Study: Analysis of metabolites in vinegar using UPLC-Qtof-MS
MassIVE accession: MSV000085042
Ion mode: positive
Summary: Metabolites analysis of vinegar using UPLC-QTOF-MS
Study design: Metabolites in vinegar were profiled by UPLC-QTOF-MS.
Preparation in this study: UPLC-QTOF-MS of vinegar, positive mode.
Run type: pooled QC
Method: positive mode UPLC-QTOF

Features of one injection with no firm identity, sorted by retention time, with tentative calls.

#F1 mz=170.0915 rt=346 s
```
56.048 | 72 [C3H6N+]
68.048 | 61 [C4H6N+]
81.044 | 112 [C4H5N2+ from *c1cn(C)cn1]
83.059 | 474 [C4H7N2+ from *c1cn(C)cn1]
95.058 | 27
96.067 | 260
97.075 | 107 [C5H9N2+ from *Cc1cn(C)cn1]
107.059 | 28
109.075 | 188 [C6H9N2+ loss of CH3NO2]
124.086 | 1000 [C6H10N3+ loss of CH2O2]
125.069 | 25
```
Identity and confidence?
Likely 1-Methyl-L-histidine, Cn1cnc(CC(N)C(=O)O)c1 (C7H11N3O2, [M+H]+).
Chance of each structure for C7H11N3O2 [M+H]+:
- 1-Methyl-L-histidine, Cn1cnc(CC(N)C(=O)O)c1 0.74
- none of these 0.26

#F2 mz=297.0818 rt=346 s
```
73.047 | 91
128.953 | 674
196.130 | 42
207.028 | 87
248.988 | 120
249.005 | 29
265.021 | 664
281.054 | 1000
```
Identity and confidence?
Likely siloxane background ion.

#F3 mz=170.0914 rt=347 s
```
56.049 | 54 [C3H6N+]
68.048 | 45 [C4H6N+]
81.044 | 103 [C4H5N2+ from *c1cn(C)cn1]
83.059 | 413 [C4H7N2+ from *c1cn(C)cn1]
95.061 | 27
96.067 | 225
97.075 | 126 [C5H9N2+ from *Cc1cn(C)cn1]
109.075 | 144 [C6H9N2+ loss of CH3NO2]
124.086 | 1000 [C6H10N3+ loss of CH2O2]
125.069 | 29
```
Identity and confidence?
Likely 1-Methyl-L-histidine, Cn1cnc(CC(N)C(=O)O)c1 (C7H11N3O2, [M+H]+). Class: Carboxylic acids and derivatives.
Chance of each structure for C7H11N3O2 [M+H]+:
- 1-Methyl-L-histidine, Cn1cnc(CC(N)C(=O)O)c1 0.74
- none of these 0.26

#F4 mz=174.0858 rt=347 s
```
68.048 | 277 [C4H6N+]
70.064 | 699 [C4H8N+]
71.049 | 139 [C4H7O+]
71.065 | 184
81.044 | 160 [C4H5N2+ loss of C2H7NO3]
83.059 | 636 [C4H7N2+ loss of C2H5NO3]
84.044 | 863 [C4H6NO+ loss of C2H6N2O2]
87.055 | 143 [C3H7N2O+ loss of C3H5NO2]
96.045 | 339 [C5H6NO+ loss of CH6N2O2]
96.067 | 197
109.075 | 216
114.052 | 480 [C5H8NO2+ loss of CH4N2O]
124.086 | 1000
130.047 | 274
```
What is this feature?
Ion C6H12N3O3+, likely [M+H]+ of C6H11N3O3; structure open. Class: Carboxylic acids and derivatives. This scan alone may not settle the call.

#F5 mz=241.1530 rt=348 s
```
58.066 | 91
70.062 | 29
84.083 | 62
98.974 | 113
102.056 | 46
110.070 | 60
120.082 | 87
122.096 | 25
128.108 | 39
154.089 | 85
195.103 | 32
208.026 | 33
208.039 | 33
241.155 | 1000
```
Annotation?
Small ions: 102.056 C4H8NO2+, 58.066 C3H8N+. No formula scored well. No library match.

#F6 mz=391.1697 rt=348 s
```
70.064 | 110 [C4H8N+]
71.089 | 61
84.081 | 37
112.074 | 732 [C6H10NO+]
128.953 | 41
149.023 | 305 [C8H5O3+]
196.097 | 76 [C10H14NO3+]
214.109 | 159
228.093 | 55
229.118 | 552 [C10H17N2O4+]
232.119 | 607
271.130 | 1000 [C12H19N2O5+]
355.150 | 736 [C16H23N2O7+ loss of 2 H2O]
373.160 | 202 [C16H25N2O8+ loss of H2O]
```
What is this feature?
Ion C16H27N2O9+, likely [M+H]+ of C16H26N2O9; structure open. This scan alone may not settle the call.
Chance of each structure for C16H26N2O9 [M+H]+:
- O=C(CN1CCCC1C(=O)N1CC(O)CC1C(=O)O)C(O)C(O)C(O)CO (in silico) 0.14
- none of these 0.86

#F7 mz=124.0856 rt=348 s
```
42.033 | 260 [C2H4N+ loss of C4H6N2]
56.048 | 100 [C3H6N+ loss of C3H4N2]
66.031 | 109
68.049 | 220 [C4H6N+ loss of C2H4N2]
69.045 | 111 [C3H5N2+ loss of C3H5N]
78.032 | 256 [C5H4N+ loss of CH6N2]
81.042 | 574
83.060 | 1000 [C4H7N2+ loss of C2H3N]
93.047 | 107
95.060 | 391 [C5H7N2+ loss of CH3N]
96.068 | 393
97.073 | 132
109.065 | 140
124.086 | 447 [C6H10N3+ precursor]
```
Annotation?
Tentative composition C6H10N3+. Possibly formed in the source.

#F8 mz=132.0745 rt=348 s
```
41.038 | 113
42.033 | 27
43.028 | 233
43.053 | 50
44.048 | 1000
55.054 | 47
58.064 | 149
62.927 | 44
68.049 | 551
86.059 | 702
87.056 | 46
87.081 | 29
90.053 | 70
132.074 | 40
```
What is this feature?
Small ions: 90.053 C3H8NO2+, 86.059 C4H8NO+, 58.064 C3H8N+, 44.048 C2H6N+. Candidate ion formulas, none certain: C4H10N3O2+, score 0.44. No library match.

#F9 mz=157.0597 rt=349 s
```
41.037 | 69 [C3H5+]
43.028 | 51
56.048 | 102 [C3H6N+]
68.047 | 215
82.050 | 54
83.060 | 109 [C4H7N2+ loss of C2H2O3]
84.043 | 1000 [C4H6NO+ loss of C2H3NO2]
84.078 | 175
97.052 | 141
111.059 | 176
111.067 | 50
111.092 | 75
130.048 | 109 [C5H8NO3+ loss of HCN]
138.087 | 70
```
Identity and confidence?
Ion C6H9N2O3+, likely [M+H]+ of C6H8N2O3; structure open.

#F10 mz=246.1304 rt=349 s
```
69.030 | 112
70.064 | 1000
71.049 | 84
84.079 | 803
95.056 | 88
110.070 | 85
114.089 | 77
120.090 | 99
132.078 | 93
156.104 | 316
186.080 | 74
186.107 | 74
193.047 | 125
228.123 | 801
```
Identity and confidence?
Neutral losses: C6H10O5 to 84.079. Candidate ion formulas, none certain: C11H20NO5+, score 0.88. If right, neutral C11H19NO5, [M+H]+. Assuming C11H20NO5+: peaks explained: 228.123 C11H18NO4+, 84.079 C5H10N+, 71.049 C4H7O+, 70.064 C4H8N+. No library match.

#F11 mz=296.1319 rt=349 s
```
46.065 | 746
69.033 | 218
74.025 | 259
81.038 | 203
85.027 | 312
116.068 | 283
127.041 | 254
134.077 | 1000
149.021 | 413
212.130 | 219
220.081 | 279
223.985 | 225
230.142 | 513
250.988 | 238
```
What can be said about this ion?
The ion is C11H22NO8+. Another ion of the same compound would help confirm this.

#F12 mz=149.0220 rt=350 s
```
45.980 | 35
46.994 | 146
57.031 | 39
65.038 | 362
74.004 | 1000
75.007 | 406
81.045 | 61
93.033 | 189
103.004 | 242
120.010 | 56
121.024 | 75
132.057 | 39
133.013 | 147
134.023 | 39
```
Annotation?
Tentative composition C8H5O3+. Some main peaks are unassigned, so the spectrum may be mixed.

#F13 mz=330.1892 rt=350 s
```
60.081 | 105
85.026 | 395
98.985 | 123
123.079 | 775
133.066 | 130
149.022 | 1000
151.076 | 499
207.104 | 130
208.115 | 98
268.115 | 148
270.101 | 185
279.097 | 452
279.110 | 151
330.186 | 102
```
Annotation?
Small ions: 60.081 C3H10N+. No formula scored well. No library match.

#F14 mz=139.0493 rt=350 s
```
42.032 | 44 [C2H4N+ loss of C4H3NO2]
43.028 | 150
67.041 | 37
68.048 | 263 [C4H6N+ loss of C2HNO2]
69.044 | 151 [C3H5N2+ loss of C3H2O2]
70.028 | 153 [C3H4NO+ loss of C3H3NO]
70.065 | 687
80.011 | 122 [C4H2NO+ loss of C2H5NO]
95.059 | 1000 [C5H7N2+ loss of CO2]
97.044 | 180
```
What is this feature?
Tentative composition C6H7N2O2+.

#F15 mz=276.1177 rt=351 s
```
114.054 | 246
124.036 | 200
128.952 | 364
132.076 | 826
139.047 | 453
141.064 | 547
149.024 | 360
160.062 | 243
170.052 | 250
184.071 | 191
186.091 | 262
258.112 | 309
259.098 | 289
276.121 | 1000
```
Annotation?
No formula scored well. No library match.

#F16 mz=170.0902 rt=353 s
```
56.048 | 58 [C3H6N+]
68.048 | 60 [C4H6N+]
81.044 | 95 [C4H5N2+ from *c1cn(C)cn1]
83.059 | 431 [C4H7N2+ from *c1cn(C)cn1]
95.059 | 37
96.067 | 240
97.074 | 136 [C5H9N2+ from *Cc1cn(C)cn1]
107.059 | 21
109.074 | 164 [C6H9N2+ loss of CH3NO2]
124.085 | 1000 [C6H10N3+ loss of CH2O2]
125.071 | 27
```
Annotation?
Likely 1-Methyl-L-histidine, Cn1cnc(CC(N)C(=O)O)c1 (C7H11N3O2, [M+H]+). Class: Carboxylic acids and derivatives.
Chance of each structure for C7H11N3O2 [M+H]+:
- 1-Methyl-L-histidine, Cn1cnc(CC(N)C(=O)O)c1 0.74
- none of these 0.26

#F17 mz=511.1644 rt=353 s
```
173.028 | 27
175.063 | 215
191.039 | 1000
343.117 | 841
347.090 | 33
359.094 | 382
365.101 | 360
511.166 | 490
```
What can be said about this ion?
Candidate ion formulas, none certain: C24H28N2NaO9+, score 0.12. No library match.

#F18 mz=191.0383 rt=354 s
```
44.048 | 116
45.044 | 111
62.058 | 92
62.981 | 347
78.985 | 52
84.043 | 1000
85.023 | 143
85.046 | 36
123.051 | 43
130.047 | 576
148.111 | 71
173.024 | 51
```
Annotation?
No formula scored well. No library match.

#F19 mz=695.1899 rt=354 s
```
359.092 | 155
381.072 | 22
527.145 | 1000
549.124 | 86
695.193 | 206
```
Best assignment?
Candidate ion formulas, none certain: C35H35O15+, score 0.30; C30H35N2O17+, score 0.15. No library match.

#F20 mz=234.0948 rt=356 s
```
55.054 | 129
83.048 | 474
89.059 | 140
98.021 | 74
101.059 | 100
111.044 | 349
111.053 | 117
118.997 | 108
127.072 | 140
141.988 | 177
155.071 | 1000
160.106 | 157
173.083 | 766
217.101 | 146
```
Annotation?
The ion is C9H16NO6+. Another ion of the same compound would help confirm this.

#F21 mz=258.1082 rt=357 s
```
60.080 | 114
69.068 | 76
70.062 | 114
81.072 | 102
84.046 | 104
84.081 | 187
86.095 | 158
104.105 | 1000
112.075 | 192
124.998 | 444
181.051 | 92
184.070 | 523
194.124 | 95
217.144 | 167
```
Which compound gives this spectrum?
Small ions: 104.105 C5H14NO+, 86.095 C5H12N+, 84.081 C5H10N+, 69.068 C5H9+, 60.080 C3H10N+. Possible markers: 104.105 (choline), 84.081 (lysine or pipecolate immonium). Candidate ion formulas, none certain: C8H21NO6P+, score 0.34. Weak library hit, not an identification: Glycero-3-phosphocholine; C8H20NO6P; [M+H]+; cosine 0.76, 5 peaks.

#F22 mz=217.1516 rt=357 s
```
60.079 | 408 [C3H10N+]
67.052 | 168 [C5H7+]
69.069 | 166 [C5H9+]
83.048 | 107 [C5H7O+]
84.080 | 1000 [C5H10N+]
85.063 | 161 [C5H9O+]
96.079 | 95 [C6H10N+]
111.042 | 86 [C6H7O2+]
112.074 | 308 [C6H10NO+]
130.084 | 198 [C6H12NO2+ loss of C4H9NO]
144.135 | 117
154.064 | 95
182.056 | 83
217.154 | 501 [C10H21N2O3+ precursor]
```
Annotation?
Ion C10H21N2O3+, likely [M+H]+ of C10H20N2O3; structure open. Class: Carboxylic acids and derivatives.

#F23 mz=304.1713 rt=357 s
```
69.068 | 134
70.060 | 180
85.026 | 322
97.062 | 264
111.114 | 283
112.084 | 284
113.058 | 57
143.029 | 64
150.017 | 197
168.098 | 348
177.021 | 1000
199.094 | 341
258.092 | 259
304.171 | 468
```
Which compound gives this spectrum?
Tentative composition C14H26NO6+. This scan alone may not settle the call.

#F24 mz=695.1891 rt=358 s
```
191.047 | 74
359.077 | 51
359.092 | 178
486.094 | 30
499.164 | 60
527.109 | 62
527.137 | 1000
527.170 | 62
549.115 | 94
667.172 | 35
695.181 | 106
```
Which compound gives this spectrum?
Candidate ion formulas, none certain: C30H35N2O17+, score 0.18. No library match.

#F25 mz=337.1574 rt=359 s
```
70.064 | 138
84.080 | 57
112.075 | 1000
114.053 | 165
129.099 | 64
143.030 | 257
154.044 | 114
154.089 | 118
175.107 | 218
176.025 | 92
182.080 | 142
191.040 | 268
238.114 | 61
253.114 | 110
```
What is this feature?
Neutral losses: C6H10O5 to 175.107. Small ions: 84.080 C5H10N+, 70.064 C4H8N+. No formula scored well. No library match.

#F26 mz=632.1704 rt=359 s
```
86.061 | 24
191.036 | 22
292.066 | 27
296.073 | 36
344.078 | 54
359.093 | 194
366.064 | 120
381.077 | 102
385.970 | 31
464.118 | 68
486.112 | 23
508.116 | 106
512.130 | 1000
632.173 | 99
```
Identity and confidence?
Candidate ion formulas, none certain: C33H30NO12+, score 0.13. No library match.

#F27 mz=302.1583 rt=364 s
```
70.062 | 32
85.027 | 941 [C4H5O2+]
110.073 | 424
113.058 | 450 [C6H9O2+]
123.044 | 43 [C7H7O2+]
173.038 | 253
197.080 | 1000 [C10H13O4+]
209.032 | 278
225.071 | 116
225.118 | 116
302.158 | 803 [C14H24NO6+ precursor]
```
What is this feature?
Ion C14H24NO6+, likely [M+H]+ of C14H23NO6; structure open. Class: Fatty Acyls. This scan alone may not settle the call.

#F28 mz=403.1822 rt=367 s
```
104.105 | 212
156.076 | 214 [C6H10N3O2+]
196.073 | 347 [C13H10NO+]
241.133 | 1000 [C15H17N2O+]
265.102 | 487
283.108 | 383
283.132 | 305
307.143 | 206
319.142 | 596 [C15H19N4O4+ loss of CH8O4]
321.153 | 220
331.140 | 259
349.151 | 611 [C16H21N4O5+ loss of 3 H2O]
367.116 | 282
367.158 | 879 [C16H23N4O6+ loss of 2 H2O]
```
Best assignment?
Ion C16H27N4O8+, likely [M+H]+ of C16H26N4O8; structure open. This scan alone may not settle the call.
Chance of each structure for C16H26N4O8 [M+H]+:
- Cn1cncc1CC(NC(=O)CCNCC(=O)C(O)C(O)C(O)CO)C(=O)O (in silico) 0.16
- none of these 0.84

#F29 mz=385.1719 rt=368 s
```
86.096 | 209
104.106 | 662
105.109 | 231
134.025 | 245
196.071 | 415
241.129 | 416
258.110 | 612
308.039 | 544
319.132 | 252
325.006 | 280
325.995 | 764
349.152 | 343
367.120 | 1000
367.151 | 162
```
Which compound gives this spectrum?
Neutral losses: 2 H2O to 349.152. Small ions: 104.106 C5H14NO+, 86.096 C5H12N+. Possible markers: 104.106 (choline), 86.096 (leucine or isoleucine immonium). No formula scored well. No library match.
